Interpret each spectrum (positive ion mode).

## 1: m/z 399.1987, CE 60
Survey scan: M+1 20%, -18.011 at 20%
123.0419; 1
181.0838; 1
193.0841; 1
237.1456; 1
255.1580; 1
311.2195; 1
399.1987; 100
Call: Ion formula probably C18H32NaO8+. Retention 389 s.

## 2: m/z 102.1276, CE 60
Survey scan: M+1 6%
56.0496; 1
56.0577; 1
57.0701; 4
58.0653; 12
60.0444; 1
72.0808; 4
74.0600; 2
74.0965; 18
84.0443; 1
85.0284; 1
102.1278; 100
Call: Tentatively Triethylamine, CCN(CC)CC (C6H15N, [M+H]+). Retention 391 s.
Candidates for C6H15N [M+H]+, with the chance of each: 0.62 Triethylamine, CCN(CC)CC; 0.38 other

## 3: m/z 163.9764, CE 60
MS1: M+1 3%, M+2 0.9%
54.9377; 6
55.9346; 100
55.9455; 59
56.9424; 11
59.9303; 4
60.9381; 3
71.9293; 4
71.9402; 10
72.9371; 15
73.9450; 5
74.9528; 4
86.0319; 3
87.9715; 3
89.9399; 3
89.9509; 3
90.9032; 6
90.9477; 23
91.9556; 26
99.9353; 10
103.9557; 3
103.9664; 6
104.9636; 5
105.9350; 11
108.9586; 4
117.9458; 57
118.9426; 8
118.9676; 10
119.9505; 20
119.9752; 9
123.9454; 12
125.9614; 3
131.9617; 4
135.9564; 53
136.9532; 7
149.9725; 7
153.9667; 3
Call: Reads as inorganic or metal-containing ion. Retention 391 s.

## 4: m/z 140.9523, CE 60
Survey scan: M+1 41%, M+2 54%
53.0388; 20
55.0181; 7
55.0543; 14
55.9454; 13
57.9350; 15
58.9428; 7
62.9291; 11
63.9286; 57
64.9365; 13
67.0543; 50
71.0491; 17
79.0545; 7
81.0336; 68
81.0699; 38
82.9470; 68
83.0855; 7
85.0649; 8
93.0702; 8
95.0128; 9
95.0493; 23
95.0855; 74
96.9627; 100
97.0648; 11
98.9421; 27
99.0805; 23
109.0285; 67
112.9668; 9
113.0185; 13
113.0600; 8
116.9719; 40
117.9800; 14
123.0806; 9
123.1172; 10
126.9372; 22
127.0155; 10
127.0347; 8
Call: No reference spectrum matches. No formula scored well. Losses from the precursor: C2H2O to 98.9421, CO2 to 96.9627. Retention 392 s.

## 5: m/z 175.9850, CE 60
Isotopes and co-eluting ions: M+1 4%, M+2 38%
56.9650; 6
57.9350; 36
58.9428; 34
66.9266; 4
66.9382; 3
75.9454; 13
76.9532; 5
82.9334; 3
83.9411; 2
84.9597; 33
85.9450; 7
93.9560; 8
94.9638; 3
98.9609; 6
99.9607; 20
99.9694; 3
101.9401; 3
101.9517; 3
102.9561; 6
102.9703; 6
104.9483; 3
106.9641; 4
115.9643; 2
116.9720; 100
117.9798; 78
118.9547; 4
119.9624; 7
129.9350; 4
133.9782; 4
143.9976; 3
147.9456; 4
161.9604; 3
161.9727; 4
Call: Reads as inorganic or metal-containing ion. Retention 392 s.

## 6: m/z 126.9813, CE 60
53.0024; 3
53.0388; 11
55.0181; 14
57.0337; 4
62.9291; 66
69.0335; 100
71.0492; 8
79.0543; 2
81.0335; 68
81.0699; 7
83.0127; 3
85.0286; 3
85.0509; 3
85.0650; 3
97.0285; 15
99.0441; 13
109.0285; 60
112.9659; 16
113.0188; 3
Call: Probably not a sample metabolite as such: copper adduct ion, CuC2H8O2+. A better scan would help confirm this. The spectrum may be mixed. Retention 393 s.

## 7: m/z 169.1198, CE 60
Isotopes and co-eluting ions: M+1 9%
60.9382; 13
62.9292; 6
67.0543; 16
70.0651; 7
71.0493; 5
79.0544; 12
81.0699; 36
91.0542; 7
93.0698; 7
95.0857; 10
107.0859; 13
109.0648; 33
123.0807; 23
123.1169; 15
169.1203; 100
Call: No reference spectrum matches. No formula scored well. By mass alone: 123.0807 C8H11O+, 109.0648 C7H9O+, 95.0857 C7H11+, 93.0698 C7H9+. Retention 394 s.

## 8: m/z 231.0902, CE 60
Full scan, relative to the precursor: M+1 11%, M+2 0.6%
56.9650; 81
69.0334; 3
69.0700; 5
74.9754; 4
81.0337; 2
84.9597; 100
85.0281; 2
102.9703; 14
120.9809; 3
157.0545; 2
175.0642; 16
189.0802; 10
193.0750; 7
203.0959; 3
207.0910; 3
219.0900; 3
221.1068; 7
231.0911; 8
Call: Probably not a sample metabolite as such: calcium adduct ion, CaC9H19O4+. Retention 395 s.

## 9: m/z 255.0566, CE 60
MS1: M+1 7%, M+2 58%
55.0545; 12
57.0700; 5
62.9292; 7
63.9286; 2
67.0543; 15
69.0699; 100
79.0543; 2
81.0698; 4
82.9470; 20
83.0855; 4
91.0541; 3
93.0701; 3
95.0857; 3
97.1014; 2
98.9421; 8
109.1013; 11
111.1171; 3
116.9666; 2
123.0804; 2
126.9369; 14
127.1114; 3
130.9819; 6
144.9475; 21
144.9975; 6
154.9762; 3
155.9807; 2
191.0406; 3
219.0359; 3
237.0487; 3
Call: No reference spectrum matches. Formula candidates: C15H12O2P+, score 0.13. By mass alone: 55.0545 C4H7+. Retention 395 s.

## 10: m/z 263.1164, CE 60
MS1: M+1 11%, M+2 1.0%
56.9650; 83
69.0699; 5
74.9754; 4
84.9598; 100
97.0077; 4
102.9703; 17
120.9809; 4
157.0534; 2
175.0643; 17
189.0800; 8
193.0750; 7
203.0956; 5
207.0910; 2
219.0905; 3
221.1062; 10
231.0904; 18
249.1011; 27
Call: Probably not a sample metabolite as such: calcium adduct ion, CaC10H23O5+. Retention 396 s.

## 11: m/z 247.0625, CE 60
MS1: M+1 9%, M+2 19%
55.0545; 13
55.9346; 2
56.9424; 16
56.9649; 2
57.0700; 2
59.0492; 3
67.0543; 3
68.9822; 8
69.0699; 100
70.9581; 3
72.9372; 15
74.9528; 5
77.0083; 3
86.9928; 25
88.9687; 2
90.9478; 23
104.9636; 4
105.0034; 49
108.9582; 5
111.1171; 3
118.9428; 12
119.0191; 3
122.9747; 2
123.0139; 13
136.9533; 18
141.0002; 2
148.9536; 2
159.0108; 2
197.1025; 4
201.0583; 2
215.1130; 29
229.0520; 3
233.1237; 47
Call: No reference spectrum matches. No formula scored well. By mass alone: 69.0699 C5H9+, 55.0545 C4H7+. Retention 396 s.

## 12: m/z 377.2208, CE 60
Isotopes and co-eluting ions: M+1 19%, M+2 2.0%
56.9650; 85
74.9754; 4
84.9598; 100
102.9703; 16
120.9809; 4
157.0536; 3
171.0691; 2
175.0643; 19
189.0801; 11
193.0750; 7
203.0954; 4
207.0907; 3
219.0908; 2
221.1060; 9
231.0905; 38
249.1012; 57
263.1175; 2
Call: Probably not a sample metabolite as such: calcium adduct ion, CaC17H37O6+. Retention 396 s.

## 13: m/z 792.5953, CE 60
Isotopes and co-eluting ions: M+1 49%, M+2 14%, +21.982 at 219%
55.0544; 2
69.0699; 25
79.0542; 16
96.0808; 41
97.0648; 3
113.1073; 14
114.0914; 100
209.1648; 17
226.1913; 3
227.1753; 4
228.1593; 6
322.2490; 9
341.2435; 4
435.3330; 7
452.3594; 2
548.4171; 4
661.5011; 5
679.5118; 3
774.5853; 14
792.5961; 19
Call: Ion formula probably C42H78N7O7+. Retention 397 s.
Candidates for C42H77N7O7 [M+H]+, with the chance of each: 0.38 O=C1CCCCCNC(=O)CCCCCNC(=O)CCCCCNC(=O)CCCCCNC(=O)CCCCCNC(=O)CCCCCNC(=O)CCCCCN1; 0.62 other

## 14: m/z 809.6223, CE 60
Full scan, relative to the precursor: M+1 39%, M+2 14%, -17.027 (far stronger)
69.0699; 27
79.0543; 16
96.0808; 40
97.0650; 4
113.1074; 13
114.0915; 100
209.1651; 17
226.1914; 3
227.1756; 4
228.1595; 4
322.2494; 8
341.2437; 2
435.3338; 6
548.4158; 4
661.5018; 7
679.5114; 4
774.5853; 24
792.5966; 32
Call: Ion formula probably C42H81N8O7+. Retention 398 s.
Candidates for C42H77N7O7 [M+NH4]+, with the chance of each: 0.23 O=C1CCCCCNC(=O)CCCCCNC(=O)CCCCCNC(=O)CCCCCNC(=O)CCCCCNC(=O)CCCCCNC(=O)CCCCCN1; 0.77 other

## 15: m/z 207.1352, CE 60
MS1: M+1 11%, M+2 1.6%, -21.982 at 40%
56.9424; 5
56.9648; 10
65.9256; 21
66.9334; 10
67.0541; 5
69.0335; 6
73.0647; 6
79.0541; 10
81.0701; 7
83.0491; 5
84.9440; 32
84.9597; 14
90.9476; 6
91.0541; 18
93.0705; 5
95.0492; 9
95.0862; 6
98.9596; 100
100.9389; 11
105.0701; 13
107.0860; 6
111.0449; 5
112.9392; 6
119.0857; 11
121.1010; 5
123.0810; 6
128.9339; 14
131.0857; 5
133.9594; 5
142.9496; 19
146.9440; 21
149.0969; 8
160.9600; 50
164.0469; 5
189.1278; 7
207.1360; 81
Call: Ion formula probably C11H20NaO2+. Much of the strong signal is not assigned to this ion. Retention 402 s.

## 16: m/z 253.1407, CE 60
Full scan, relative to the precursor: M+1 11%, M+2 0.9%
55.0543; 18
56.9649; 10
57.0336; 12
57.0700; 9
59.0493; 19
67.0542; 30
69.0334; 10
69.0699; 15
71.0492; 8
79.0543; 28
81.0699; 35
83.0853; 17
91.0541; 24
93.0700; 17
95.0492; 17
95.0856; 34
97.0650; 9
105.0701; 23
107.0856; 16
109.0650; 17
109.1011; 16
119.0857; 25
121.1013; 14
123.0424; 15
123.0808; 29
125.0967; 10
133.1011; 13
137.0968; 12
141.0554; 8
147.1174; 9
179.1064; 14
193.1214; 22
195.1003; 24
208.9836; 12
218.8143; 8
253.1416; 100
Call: C12H22NaO4+; most likely C12H22O4 as [M+Na]+. No structure assigned. A better scan would help confirm this. Retention 402 s.

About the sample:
Acquired on: Thermo Q Exactive Orbitrap
Preparation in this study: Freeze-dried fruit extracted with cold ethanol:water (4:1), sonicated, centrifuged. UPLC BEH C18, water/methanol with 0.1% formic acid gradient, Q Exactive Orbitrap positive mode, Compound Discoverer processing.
Method: positive mode, data-dependent top5 MS2
Run type: pooled QC
Sample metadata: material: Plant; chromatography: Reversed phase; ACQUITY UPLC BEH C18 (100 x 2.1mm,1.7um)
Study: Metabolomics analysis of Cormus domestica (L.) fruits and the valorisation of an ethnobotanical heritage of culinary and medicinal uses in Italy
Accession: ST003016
